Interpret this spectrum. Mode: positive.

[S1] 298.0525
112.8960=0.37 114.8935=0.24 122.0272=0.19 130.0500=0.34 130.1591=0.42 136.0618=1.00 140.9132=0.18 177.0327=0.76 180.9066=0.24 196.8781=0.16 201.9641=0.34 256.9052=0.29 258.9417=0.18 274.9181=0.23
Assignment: Tentative composition C10H13NNaO8+. Another ion of the same compound would help confirm this. Much of the strong signal is not assigned to this ion. Retention 19 s.

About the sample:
Organism or sample type: Homo sapiens
Instrument: Q Exactive
Preparation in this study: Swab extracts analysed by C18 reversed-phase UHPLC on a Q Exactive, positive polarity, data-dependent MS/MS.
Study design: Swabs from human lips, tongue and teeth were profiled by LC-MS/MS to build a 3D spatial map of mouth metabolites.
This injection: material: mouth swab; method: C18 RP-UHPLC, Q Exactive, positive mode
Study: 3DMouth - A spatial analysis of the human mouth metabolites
Keywords: Human, Swab, Mouth, Teeth
